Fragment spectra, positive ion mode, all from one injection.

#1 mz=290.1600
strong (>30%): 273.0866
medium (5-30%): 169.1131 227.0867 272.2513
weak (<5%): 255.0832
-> Ion formula C13H24NO6+; adduct and structure open. This scan alone may not settle the call. Some main peaks are unassigned, so the spectrum may be mixed. Observed at 188 s.

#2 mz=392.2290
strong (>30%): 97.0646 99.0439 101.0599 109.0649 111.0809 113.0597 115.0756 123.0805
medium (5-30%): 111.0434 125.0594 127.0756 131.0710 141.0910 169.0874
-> Tentative composition C18H34NO8+. Observed at 196 s.
Annotated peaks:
- 97.0646 = C6H9O+
- 99.0439 = C5H7O2+
- 101.0599 = C5H9O2+
- 109.0649 = C7H9O+
- 111.0434 = C6H7O2+
- 111.0809 = C7H11O+
- 113.0597 = C6H9O2+
- 115.0756 = C6H11O2+
- 123.0805 = C8H11O+
- 125.0594 = C7H9O2+
- 127.0756 = C7H11O2+
- 131.0710 = C6H11O3+
- 141.0910 = C8H13O2+

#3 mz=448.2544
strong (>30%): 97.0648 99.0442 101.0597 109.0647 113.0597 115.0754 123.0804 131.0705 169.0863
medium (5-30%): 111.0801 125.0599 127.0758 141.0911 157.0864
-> Tentative composition C21H38NO9+. Observed at 190 s.
Annotated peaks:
- 97.0648 = C6H9O+
- 99.0442 = C5H7O2+
- 101.0597 = C5H9O2+
- 109.0647 = C7H9O+
- 111.0801 = C7H11O+
- 113.0597 = C6H9O2+
- 115.0754 = C6H11O2+
- 123.0804 = C8H11O+
- 125.0599 = C7H9O2+
- 127.0758 = C7H11O2+
- 131.0705 = C6H11O3+
- 141.0911 = C8H13O2+
- 157.0864 = C8H13O3+
- 169.0863 = C9H13O3+

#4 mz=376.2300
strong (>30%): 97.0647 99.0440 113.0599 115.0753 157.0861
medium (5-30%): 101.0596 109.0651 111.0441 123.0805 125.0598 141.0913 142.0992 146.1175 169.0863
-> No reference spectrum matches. Ranked ion formulas (unconfirmed): C16H35NNaO7+ 0.77. Top candidate: [M+Na]+ of C16H35NO7. Assuming C16H35NNaO7+: fragment formulas: 169.0863 C9H13O3+, 157.0861 C8H13O3+, 146.1175 C7H16NO2+, 141.0913 C8H13O2+, 125.0598 C7H9O2+, 123.0805 C8H11O+, 115.0753 C6H11O2+, 113.0599 C6H9O2+, 111.0441 C6H7O2+, 109.0651 C7H9O+, 101.0596 C5H9O2+, 99.0440 C5H7O2+, 97.0647 C6H9O+. Observed at 194 s.

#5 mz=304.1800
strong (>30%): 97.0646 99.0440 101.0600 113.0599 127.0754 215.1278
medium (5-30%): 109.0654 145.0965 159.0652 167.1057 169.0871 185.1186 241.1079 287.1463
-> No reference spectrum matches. No confident formula. Small ions: 145.0965 C6H13N2O2+, 113.0599 C6H9O2+, 109.0654 C7H9O+, 101.0600 C5H9O2+. Observed at 186 s.

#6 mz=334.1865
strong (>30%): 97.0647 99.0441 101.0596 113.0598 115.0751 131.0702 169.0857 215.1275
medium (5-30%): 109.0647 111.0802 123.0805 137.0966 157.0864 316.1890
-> Likely formula C15H24O7 ([M+NH4]+, ion C15H28NO7+). This scan alone may not settle the call. Observed at 193 s.
Annotated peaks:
- 97.0647 = C6H9O+
- 99.0441 = C5H7O2+
- 101.0596 = C5H9O2+
- 109.0647 = C7H9O+
- 111.0802 = C7H11O+
- 113.0598 = C6H9O2+
- 115.0751 = C6H11O2+
- 123.0805 = C8H11O+
- 131.0702 = C6H11O3+
- 137.0966 = C9H13O+
- 157.0864 = C8H13O3+
- 169.0857 = C9H13O3+
- 215.1275 = C11H19O4+

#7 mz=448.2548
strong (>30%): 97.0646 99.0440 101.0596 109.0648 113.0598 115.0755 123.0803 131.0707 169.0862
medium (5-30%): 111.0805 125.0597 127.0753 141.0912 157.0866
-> Tentative composition C21H38NO9+. Observed at 201 s.
Annotated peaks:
- 97.0646 = C6H9O+
- 99.0440 = C5H7O2+
- 101.0596 = C5H9O2+
- 109.0648 = C7H9O+
- 111.0805 = C7H11O+
- 113.0598 = C6H9O2+
- 115.0755 = C6H11O2+
- 123.0803 = C8H11O+
- 125.0597 = C7H9O2+
- 127.0753 = C7H11O2+
- 131.0707 = C6H11O3+
- 141.0912 = C8H13O2+
- 157.0866 = C8H13O3+
- 169.0862 = C9H13O3+

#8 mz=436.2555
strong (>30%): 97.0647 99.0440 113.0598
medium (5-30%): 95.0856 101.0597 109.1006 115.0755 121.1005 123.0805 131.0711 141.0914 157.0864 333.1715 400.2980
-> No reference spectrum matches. Ranked ion formulas (unconfirmed): C20H38NO9+ 0.24. Small ions: 157.0864 C8H13O3+, 141.0914 C8H13O2+, 131.0711 C6H11O3+, 121.1005 C9H13+, 109.1006 C8H13+, 95.0856 C7H11+. Observed at 198 s.

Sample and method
Mass spectrometer: LTQ Velos ETD
Preparation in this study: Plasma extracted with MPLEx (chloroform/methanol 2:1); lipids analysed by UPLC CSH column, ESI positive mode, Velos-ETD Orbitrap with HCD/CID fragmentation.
Method: LC-MS/MS lipidomics, positive mode
Run type: pooled QC
Project: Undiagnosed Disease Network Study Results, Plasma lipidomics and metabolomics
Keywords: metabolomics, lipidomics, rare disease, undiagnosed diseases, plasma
